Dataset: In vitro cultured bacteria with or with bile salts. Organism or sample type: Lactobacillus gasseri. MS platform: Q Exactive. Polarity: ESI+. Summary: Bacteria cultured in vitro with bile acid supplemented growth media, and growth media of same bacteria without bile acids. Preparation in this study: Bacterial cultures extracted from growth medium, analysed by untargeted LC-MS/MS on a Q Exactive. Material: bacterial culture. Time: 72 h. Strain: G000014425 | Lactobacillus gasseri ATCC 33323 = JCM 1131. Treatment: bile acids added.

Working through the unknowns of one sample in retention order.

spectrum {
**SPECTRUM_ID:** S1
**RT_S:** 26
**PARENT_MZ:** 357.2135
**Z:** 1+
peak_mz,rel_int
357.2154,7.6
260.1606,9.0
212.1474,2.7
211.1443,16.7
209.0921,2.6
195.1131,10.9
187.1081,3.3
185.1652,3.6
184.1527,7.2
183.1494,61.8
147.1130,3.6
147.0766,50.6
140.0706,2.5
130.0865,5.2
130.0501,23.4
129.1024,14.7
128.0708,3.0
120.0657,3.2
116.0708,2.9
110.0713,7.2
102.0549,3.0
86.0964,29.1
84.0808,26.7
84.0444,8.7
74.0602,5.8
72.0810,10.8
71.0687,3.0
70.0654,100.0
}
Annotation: Tentatively Ile-Pro-Gln, CCC(C)C(N)C(=O)N1CCCC1C(=O)NC(CCC(N)=O)C(=O)O or a related isomer (C16H28N4O5, [M+H]+). (p = 0.52).
Ranked candidates for C16H28N4O5 [M+H]+: 0.24 Leu-Pro-Gln, CC(C)CC(N)C(=O)N1CCCC1C(=O)NC(CCC(N)=O)C(=O)O; 0.15 Ile-Pro-Gln, CCC(C)C(N)C(=O)N1CCCC1C(=O)NC(CCC(N)=O)C(=O)O; 0.61 none of these

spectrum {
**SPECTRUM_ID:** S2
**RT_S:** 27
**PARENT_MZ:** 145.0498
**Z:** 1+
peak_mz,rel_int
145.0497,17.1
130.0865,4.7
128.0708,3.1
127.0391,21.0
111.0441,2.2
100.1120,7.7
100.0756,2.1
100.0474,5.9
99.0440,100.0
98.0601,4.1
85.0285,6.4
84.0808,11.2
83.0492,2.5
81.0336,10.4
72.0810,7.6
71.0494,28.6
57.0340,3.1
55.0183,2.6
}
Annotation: Mass differences fit H2O to 127.0391, CH2O2 to 99.0440, CH2O2 + H2O to 81.0336, C2H2O3 to 71.0494. Small ions: 127.0391 C6H7O3+, 99.0440 C5H7O2+, 85.0285 C4H5O2+, 81.0336 C5H5O+, 71.0494 C4H7O+. No confident formula. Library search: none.

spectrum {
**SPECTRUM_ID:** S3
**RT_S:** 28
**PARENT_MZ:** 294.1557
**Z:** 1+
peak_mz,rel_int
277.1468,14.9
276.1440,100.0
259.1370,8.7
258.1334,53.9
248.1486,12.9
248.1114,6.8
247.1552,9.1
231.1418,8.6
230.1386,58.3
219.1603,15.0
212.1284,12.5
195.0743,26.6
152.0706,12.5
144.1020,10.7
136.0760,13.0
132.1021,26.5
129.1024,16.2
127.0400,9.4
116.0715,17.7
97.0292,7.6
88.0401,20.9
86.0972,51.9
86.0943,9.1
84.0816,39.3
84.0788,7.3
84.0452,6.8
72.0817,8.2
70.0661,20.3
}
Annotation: Mass differences fit C6H10O5 to 132.1021. Tentative composition C12H24NO7+. (p = 0.79)

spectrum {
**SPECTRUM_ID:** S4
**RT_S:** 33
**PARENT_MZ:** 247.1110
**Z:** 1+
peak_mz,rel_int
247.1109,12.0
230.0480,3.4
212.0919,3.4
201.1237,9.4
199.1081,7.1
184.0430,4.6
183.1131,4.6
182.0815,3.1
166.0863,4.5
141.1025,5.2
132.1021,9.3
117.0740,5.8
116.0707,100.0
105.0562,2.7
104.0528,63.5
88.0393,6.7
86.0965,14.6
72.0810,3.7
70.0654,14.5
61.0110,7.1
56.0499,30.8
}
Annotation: [M+H]+ of C10H18N2O3S; probably Methionylproline, CSCCC(N)C(=O)N1CCCC1C(=O)O or a near isomer. Class: Carboxylic acids and derivatives. (p = 0.75).
Ranked candidates for C10H18N2O3S [M+H]+: 0.75 Methionylproline, CSCCC(N)C(=O)N1CCCC1C(=O)O; 0.25 none of these

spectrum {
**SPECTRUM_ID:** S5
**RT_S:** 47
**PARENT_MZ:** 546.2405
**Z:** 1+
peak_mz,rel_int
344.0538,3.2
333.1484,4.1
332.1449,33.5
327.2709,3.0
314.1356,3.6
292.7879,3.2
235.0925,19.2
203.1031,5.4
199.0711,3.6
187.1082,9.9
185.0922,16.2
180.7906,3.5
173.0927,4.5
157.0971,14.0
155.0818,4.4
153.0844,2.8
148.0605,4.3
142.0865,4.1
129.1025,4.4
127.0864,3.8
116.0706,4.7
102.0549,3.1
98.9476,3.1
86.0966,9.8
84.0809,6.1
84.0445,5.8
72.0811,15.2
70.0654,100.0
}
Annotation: Ion C22H36N5O11+, likely [M+H]+ of C22H35N5O11; structure open. Class: Polypeptides. A better scan would help confirm this. (p = 0.86).
Ranked candidates for C22H35N5O11 [M+H]+: 0.10 CC(C)C(NC(=O)C(CCC(=O)O)NC(=O)C(N)CC(=O)O)C(=O)N1CCCC1C(=O)NC(CO)C(=O)O (in silico); 0.90 none of these

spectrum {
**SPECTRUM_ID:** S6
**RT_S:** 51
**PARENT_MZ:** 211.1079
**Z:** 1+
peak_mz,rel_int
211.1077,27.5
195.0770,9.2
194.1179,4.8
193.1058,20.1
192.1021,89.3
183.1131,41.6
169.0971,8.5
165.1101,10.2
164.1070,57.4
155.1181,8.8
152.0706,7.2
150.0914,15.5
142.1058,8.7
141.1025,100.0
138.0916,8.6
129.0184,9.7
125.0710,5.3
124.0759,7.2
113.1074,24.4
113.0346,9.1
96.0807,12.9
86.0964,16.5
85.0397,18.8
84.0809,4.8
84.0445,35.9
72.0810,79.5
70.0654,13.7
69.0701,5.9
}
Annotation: Mass differences fit CO to 183.1131. Tentative composition C10H15N2O3+. (p = 0.59)

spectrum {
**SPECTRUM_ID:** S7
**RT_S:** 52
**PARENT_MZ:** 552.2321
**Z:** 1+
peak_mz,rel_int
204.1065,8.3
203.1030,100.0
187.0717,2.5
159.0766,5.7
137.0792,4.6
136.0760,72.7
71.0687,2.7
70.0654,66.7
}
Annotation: Tentatively CC(NC(=O)C(N)CC(=O)O)C(=O)NC(Cc1ccc(O)cc1)C(=O)N1CCCC1C(=O)NC(CO)C(=O)O or a related isomer (C24H33N5O10, [M+H]+). Class: Polypeptides. (p = 0.52).
Ranked candidates for C24H33N5O10 [M+H]+: 0.24 CC(NC(=O)C(N)CC(=O)O)C(=O)NC(Cc1ccc(O)cc1)C(=O)N1CCCC1C(=O)NC(CO)C(=O)O; 0.03 NCC(=O)NC(CCC(=O)O)C(=O)NC(Cc1ccc(O)cc1)C(=O)N1CCCC1C(=O)NC(CO)C(=O)O (in silico); 0.73 none of these

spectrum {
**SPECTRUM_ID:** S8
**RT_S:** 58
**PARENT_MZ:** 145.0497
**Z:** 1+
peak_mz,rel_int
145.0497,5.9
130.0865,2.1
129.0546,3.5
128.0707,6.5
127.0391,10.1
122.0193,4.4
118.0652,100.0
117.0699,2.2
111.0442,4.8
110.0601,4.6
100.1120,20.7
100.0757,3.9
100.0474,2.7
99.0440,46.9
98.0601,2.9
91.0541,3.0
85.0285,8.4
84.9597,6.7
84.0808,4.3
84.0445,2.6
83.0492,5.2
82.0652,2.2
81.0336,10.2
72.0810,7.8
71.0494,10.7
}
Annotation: Mass differences fit H2O to 127.0391, CH2O2 to 99.0440, CH2O2 + H2O to 81.0336, C2H2O3 to 71.0494. The ion is C6H9O4+. Some main peaks are unassigned, so the spectrum may be mixed.

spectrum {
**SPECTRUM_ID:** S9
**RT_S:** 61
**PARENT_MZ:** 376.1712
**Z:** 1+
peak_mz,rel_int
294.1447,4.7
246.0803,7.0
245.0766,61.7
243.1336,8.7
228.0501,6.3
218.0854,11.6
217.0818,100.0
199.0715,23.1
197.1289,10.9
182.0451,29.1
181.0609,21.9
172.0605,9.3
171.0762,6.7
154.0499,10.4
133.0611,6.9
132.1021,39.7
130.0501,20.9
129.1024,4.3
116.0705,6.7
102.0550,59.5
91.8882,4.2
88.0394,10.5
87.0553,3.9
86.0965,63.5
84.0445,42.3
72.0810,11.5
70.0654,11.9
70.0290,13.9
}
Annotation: Tentatively Asp-Glu-Leu, CC(C)CC(NC(=O)C(CCC(=O)O)NC(=O)C(N)CC(=O)O)C(=O)O or a related isomer (C15H25N3O8, [M+H]+). (p = 0.51).
Ranked candidates for C15H25N3O8 [M+H]+: 0.09 Asp-Glu-Ile, CCC(C)C(NC(=O)C(CCC(=O)O)NC(=O)C(N)CC(=O)O)C(=O)O; 0.08 Asp-Glu-Leu, CC(C)CC(NC(=O)C(CCC(=O)O)NC(=O)C(N)CC(=O)O)C(=O)O; 0.83 none of these

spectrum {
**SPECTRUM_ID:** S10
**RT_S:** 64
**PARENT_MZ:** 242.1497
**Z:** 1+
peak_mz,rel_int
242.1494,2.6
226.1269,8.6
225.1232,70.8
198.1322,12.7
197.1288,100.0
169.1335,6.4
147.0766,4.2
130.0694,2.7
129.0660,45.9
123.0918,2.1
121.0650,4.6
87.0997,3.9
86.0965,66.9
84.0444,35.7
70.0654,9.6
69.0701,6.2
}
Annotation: Mass differences fit NH3 to 225.1232, CH3NO to 197.1288. Tentatively CC(C)CC1NC(=O)C(CCC(N)=O)NC1=O or a related isomer (C11H19N3O3, [M+H]+). Class: Carboxylic acids and derivatives. (p = 0.63).
Ranked candidates for C11H19N3O3 [M+H]+: 0.63 CC(C)CC1NC(=O)C(CCC(N)=O)NC1=O; 0.03 3-(5-butan-2-yl-3,6-dioxopiperazin-2-yl)propanamide, CCC(C)C1NC(=O)C(CCC(N)=O)NC1=O (in silico); 0.34 none of these

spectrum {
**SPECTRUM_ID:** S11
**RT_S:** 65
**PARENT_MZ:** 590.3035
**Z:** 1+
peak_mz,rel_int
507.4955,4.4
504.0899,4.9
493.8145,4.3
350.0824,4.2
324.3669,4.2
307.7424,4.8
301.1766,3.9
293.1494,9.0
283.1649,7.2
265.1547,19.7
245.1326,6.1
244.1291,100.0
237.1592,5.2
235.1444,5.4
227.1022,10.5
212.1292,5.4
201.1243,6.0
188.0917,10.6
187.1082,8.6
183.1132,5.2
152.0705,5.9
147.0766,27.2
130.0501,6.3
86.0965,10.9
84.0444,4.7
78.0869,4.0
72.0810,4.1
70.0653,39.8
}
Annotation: Ion C25H44N5O11+, likely [M+H]+ of C25H43N5O11; structure open. (p = 0.74)

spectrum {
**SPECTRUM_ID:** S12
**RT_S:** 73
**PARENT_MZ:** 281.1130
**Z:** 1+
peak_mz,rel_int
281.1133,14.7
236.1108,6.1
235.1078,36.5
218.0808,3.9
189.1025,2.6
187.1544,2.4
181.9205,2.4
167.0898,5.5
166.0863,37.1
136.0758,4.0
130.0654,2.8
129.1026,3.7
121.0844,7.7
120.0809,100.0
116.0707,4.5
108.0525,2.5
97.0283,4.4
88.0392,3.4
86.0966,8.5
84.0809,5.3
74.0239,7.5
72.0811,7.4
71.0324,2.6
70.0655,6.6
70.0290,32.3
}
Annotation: Mass differences fit CH2O2 to 235.1078. Tentatively beta-aspartyl-phenylalanine, NC(CC(=O)NC(Cc1ccccc1)C(=O)O)C(=O)O (C13H16N2O5, [M+H]+). (p = 0.61).
Ranked candidates for C13H16N2O5 [M+H]+: 0.61 beta-aspartyl-phenylalanine, NC(CC(=O)NC(Cc1ccccc1)C(=O)O)C(=O)O; 0.05 Asp-Phe, NC(CC(=O)O)C(=O)NC(Cc1ccccc1)C(=O)O; 0.34 none of these

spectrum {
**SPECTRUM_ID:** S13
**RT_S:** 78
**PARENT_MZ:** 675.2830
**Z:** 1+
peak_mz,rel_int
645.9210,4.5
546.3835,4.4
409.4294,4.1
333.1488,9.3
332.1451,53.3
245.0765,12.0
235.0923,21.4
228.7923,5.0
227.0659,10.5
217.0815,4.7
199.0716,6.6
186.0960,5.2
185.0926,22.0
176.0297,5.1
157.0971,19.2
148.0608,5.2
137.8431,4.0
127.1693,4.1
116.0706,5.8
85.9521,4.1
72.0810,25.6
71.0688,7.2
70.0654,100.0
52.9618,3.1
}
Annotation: Ion C27H43N6O14+, likely [M+H]+ of C27H42N6O14; structure open. (p = 0.90).
Ranked candidates for C27H42N6O14 [M+H]+: 0.10 CC(C)C(NC(=O)C(CC(=O)O)NC(=O)C(N)CCC(=O)O)C(=O)N1CCCC1C(=O)NC(CO)C(=O)NC(CCC(=O)O)C(=O)O (in silico); 0.90 none of these

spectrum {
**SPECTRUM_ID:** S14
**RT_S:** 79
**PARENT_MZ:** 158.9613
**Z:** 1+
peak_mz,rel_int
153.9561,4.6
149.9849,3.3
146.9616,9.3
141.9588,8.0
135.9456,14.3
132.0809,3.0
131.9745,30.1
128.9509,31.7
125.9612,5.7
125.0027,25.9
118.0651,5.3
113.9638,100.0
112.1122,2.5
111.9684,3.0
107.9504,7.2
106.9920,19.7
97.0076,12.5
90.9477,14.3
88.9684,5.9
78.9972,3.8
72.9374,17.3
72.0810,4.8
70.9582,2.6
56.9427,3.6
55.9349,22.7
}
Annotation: Likely inorganic or metal-containing ion. (p = 0.80)

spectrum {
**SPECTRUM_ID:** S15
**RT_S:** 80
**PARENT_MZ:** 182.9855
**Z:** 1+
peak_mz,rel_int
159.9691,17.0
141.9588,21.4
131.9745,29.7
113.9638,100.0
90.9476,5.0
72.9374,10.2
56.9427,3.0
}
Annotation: Likely inorganic or metal-containing ion. (p = 0.80)

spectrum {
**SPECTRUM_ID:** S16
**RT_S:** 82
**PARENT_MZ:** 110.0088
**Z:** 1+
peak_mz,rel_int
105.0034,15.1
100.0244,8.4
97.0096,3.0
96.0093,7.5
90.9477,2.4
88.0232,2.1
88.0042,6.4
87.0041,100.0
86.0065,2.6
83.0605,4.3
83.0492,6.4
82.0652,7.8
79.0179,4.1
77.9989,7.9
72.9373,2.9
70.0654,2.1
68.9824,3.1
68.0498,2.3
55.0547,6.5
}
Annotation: Probably not a sample metabolite as such: magnesium adduct ion, MgC3H4NO2+. (p = 0.94)

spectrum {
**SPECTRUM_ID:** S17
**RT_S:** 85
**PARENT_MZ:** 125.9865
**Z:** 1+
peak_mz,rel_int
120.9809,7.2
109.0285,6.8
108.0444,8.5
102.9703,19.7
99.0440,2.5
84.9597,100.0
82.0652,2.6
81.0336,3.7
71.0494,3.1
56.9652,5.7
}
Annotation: Probably not a sample metabolite as such: calcium adduct ion, CaC3H4NO2+. (p = 0.65)

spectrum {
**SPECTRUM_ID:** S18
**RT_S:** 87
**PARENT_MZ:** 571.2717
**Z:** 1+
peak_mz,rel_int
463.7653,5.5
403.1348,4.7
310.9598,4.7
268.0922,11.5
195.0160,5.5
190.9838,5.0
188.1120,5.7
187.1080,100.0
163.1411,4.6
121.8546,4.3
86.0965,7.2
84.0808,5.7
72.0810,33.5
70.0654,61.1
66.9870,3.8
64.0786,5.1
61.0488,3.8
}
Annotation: Tentative composition C24H39N6O10+. (p = 0.64)

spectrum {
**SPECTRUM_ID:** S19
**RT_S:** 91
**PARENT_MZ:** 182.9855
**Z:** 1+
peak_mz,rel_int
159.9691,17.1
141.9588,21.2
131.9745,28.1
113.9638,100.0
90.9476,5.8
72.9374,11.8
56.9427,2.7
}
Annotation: Likely inorganic or metal-containing ion. (p = 0.80)
